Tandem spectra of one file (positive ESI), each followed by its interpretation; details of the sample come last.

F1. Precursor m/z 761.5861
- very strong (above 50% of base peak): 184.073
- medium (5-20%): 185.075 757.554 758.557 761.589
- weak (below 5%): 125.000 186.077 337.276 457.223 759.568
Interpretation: Likely the lipid PC 34:1 (C42H82NO8P, [M+H]+). What was isolated is the M+1 isotope of that ion. Elutes at 9.5 min.

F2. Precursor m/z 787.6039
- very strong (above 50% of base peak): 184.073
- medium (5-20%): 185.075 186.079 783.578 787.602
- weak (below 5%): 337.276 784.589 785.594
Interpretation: Ion formula C44H85NO8P+; adduct and structure open. Likely class: Glycerophospholipids. What was isolated is the M+1 isotope of that ion. Elutes at 9.6 min.

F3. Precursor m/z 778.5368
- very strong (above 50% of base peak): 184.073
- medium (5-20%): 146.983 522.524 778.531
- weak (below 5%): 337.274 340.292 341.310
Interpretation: Ion C44H77NO8P+, likely [M+H]+ of C44H76NO8P; structure open. Elutes at 9.7 min.
Peak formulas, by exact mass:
- 337.274 C21H37O3+
- 522.524 C34H68NO2+
- 778.531 precursor

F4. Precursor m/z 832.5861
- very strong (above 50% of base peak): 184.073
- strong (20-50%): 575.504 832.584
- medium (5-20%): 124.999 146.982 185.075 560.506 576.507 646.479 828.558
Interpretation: Ion C48H83NO8P+, likely [M+H]+ of C48H82NO8P; structure open. Likely class: Glycerophospholipids. Elutes at 9.9 min.
Peak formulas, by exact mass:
- 124.999 C2H6O4P+
- 560.506 C36H66NO3+
- 575.504 C37H67O4+
- 646.479 C35H69NO7P+
- 832.584 precursor

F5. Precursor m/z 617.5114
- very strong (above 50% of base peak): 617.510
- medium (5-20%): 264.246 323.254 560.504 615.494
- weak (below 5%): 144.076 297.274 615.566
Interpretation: Best ion formula, uncertain: C37H70NaO5+. A better scan would help confirm this. Elutes at 10.1 min.

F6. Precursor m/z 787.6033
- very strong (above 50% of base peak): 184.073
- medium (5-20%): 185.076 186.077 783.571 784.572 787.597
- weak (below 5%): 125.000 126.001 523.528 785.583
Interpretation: Ion formula C44H85NO8P+; adduct and structure open. Likely class: Glycerophospholipids. What was isolated is the M+1 isotope of that ion. Elutes at 10.1 min.

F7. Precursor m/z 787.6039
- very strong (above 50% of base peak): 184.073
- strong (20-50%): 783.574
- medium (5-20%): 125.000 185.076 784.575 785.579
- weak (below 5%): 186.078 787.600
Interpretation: Ion formula C44H85NO8P+; adduct and structure open. What was isolated is the M+1 isotope of that ion. Elutes at 10.2 min.

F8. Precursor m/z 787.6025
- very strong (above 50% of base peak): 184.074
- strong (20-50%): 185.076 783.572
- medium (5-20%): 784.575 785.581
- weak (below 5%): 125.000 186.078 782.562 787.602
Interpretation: Ion formula C44H85NO8P+; adduct and structure open. Likely class: Glycerophospholipids. What was isolated is the M+1 isotope of that ion. Elutes at 10.2 min.

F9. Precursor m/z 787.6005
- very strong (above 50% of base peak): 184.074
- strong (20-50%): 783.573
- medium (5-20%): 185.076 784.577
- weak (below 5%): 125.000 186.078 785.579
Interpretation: Best ion formula, uncertain: C44H85NO8P+. What was isolated is the M+1 isotope of that ion. Elutes at 10.3 min.

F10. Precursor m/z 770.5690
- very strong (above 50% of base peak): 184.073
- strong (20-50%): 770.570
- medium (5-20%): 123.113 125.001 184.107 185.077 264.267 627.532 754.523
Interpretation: Best ion formula, uncertain: C43H81NO8P+. Elutes at 10.4 min.
Peak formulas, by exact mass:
- 264.267 C18H34N+
- 627.532 C41H71O4+
- 770.570 precursor

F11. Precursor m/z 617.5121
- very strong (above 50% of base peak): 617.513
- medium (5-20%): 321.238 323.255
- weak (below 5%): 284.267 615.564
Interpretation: Ion C37H70NaO5+, likely [M+Na]+ of C37H70O5; structure open. A better scan would help confirm this. Elutes at 10.6 min.
Peak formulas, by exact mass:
- 321.238 C18H34NaO3+
- 323.255 C18H36NaO3+
- 617.513 precursor

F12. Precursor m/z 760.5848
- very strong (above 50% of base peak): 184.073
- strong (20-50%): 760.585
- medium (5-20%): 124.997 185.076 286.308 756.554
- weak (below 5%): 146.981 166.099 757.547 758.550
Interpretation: Ion C42H83NO8P+, likely [M+H]+ of C42H82NO8P; structure open. A better scan would help confirm this. Elutes at 10.6 min.

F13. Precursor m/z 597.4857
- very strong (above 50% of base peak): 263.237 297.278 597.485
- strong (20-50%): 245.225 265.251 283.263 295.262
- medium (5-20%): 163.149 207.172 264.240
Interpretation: Small ions: 163.149 C12H19+. Elutes at 10.7 min.

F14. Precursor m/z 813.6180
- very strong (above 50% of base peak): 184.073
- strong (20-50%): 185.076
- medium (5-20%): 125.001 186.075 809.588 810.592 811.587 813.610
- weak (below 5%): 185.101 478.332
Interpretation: [M+H]+ of PC 38:3, C46H86NO8P. What was isolated is the M+1 isotope of that ion. Elutes at 10.7 min.

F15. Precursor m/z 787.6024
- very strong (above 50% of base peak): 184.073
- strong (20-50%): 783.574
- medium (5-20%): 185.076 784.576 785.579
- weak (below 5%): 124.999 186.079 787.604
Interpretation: Ion formula C44H85NO8P+; adduct and structure open. What was isolated is the M+1 isotope of that ion. Elutes at 10.7 min.

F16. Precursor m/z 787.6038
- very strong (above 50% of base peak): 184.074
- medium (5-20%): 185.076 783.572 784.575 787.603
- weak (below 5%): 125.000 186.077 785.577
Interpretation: Ion formula C44H85NO8P+; adduct and structure open. What was isolated is the M+1 isotope of that ion. Elutes at 10.8 min.

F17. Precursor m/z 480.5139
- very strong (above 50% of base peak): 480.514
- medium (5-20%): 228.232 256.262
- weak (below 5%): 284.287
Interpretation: Ion C32H66NO+, likely [M+H]+ of C32H65NO; structure open. Elutes at 10.9 min.
Peak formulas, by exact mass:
- 228.232 C14H30NO+
- 256.262 C16H34NO+
- 480.514 precursor
Candidates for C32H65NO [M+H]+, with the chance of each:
- N-octadecyltetradecanamide, CCCCCCCCCCCCCCCCCCNC(=O)CCCCCCCCCCCCC, p=28%
- N-hexadecylhexadecanamide, CCCCCCCCCCCCCCCCNC(=O)CCCCCCCCCCCCCCC, p=24%
- N-tetradecyloctadecanamide, CCCCCCCCCCCCCCCCCC(=O)NCCCCCCCCCCCCCC, p=7%
- other, p=41%

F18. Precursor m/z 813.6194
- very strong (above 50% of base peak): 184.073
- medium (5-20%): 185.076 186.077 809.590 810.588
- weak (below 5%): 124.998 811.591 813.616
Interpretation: Likely the lipid PC 38:3 (C46H86NO8P, [M+H]+). What was isolated is the M+1 isotope of that ion. Elutes at 10.9 min.

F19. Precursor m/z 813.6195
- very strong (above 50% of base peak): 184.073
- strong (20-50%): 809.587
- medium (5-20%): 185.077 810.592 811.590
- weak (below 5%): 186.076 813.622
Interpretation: Likely the lipid PC 38:3 (C46H86NO8P, [M+H]+). What was isolated is the M+1 isotope of that ion. Elutes at 10.9 min.

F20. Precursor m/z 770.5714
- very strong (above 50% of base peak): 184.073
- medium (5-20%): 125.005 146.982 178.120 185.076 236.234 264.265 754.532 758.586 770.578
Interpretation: Best ion formula, uncertain: C43H81NO8P+. Elutes at 10.9 min.

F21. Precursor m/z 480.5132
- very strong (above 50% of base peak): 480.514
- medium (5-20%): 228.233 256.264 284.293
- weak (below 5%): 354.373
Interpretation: Ion C32H66NO+, likely [M+H]+ of C32H65NO; structure open. Elutes at 10.9 min.
Peak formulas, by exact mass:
- 228.233 C14H30NO+
- 256.264 C16H34NO+
- 284.293 C18H38NO+
- 354.373 C23H48NO+
- 480.514 precursor
Candidates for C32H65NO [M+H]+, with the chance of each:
- N-octadecyltetradecanamide, CCCCCCCCCCCCCCCCCCNC(=O)CCCCCCCCCCCCC, p=28%
- N-hexadecylhexadecanamide, CCCCCCCCCCCCCCCCNC(=O)CCCCCCCCCCCCCCC, p=24%
- N-tetradecyloctadecanamide, CCCCCCCCCCCCCCCCCC(=O)NCCCCCCCCCCCCCC, p=7%
- other, p=41%

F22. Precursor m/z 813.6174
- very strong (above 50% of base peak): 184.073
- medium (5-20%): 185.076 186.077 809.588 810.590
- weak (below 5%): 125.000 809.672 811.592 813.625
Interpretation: Likely the lipid PC 38:3 (C46H86NO8P, [M+H]+). What was isolated is the M+1 isotope of that ion. Elutes at 11.0 min.

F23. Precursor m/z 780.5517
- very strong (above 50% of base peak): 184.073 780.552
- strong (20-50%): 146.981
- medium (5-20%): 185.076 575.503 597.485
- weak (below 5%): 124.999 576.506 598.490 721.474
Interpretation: Best ion formula, uncertain: C42H80NNaO8P+. Elutes at 11.0 min.
Peak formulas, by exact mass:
- 146.981 C2H5NaO4P+
- 598.490 C33H70NNaO4P+
- 780.552 precursor

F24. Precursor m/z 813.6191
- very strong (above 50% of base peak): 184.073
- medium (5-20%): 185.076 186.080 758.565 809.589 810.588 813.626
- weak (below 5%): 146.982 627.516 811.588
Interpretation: Likely the lipid PC 38:3 (C46H86NO8P, [M+H]+). What was isolated is the M+1 isotope of that ion. Elutes at 11.1 min.

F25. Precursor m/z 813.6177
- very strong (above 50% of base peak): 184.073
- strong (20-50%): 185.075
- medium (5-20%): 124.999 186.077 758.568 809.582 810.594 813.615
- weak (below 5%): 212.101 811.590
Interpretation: Likely the lipid PC 38:3 (C46H86NO8P, [M+H]+). What was isolated is the M+1 isotope of that ion. Elutes at 11.1 min.

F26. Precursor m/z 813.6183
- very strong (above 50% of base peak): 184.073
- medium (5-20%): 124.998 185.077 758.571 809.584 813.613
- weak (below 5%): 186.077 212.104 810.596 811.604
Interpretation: Tentatively the lipid PC 38:3 (C46H86NO8P, [M+H]+). What was isolated is the M+1 isotope of that ion. Elutes at 11.3 min.

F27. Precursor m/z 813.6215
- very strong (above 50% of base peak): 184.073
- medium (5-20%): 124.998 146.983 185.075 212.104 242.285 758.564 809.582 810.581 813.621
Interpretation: Tentatively the lipid PC 38:3 (C46H86NO8P, [M+H]+). What was isolated is the M+1 isotope of that ion. Elutes at 11.4 min.

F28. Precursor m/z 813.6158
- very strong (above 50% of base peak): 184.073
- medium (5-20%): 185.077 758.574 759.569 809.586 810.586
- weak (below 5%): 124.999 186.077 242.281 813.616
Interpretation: Tentatively the lipid PC 38:3 (C46H86NO8P, [M+H]+). What was isolated is the M+1 isotope of that ion. Elutes at 11.4 min.

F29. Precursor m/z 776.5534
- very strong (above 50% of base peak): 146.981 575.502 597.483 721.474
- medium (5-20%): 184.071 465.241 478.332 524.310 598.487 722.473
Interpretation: Best ion formula, uncertain: C45H79NO7P+. Elutes at 11.4 min.

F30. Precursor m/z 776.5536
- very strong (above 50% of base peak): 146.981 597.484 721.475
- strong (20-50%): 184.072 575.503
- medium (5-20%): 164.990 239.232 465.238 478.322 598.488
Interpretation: Best ion formula, uncertain: C45H79NO7P+. Elutes at 11.4 min.
Peak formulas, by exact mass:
- 465.238 C25H38O6P+
- 478.322 C28H47O4P+•
- 575.503 C37H67O4+

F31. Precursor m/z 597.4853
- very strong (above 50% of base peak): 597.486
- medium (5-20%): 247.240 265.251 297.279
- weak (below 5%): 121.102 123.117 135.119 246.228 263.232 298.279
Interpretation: Best ion formula, uncertain: C39H65O4+. Another ion of the same compound would help confirm this. Elutes at 11.4 min.
Peak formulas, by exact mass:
- 121.102 C9H13+
- 123.117 C9H15+
- 247.240 C18H31+
- 265.251 C18H33O+
- 297.279 C19H37O2+
- 597.486 precursor

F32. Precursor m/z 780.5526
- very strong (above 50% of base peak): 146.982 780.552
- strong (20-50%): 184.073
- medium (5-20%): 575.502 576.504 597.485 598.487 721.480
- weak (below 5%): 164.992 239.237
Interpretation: Tentatively the lipid PC 34:2 (C42H80NO8P, [M+Na]+). Elutes at 11.5 min.
Peak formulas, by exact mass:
- 146.982 C2H5NaO4P+
- 164.992 C2H7NaO5P+
- 721.480 C39H71NaO8P+ loss of C3H9N
- 780.552 precursor

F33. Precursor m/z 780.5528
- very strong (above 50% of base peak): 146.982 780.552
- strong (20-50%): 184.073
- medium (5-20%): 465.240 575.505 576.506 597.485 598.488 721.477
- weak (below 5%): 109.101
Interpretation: Tentatively the lipid PC 34:2 (C42H80NO8P, [M+Na]+). Elutes at 11.5 min.
Peak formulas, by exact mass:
- 146.982 C2H5NaO4P+
- 465.240 C23H39NaO6P+
- 575.505 C37H67O4+
- 721.477 C39H71NaO8P+ loss of C3H9N
- 780.552 precursor

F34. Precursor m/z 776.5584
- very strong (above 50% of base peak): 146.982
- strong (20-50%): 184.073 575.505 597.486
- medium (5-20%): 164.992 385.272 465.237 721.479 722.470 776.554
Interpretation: Best ion formula, uncertain: C45H79NO7P+. The call may need more than this one scan. Some main peaks are unassigned, so the spectrum may be mixed. Elutes at 11.5 min.

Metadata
MS platform: maXis
Study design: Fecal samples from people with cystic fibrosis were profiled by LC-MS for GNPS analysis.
Run type: blank
Title: CF Fecal study
MassIVE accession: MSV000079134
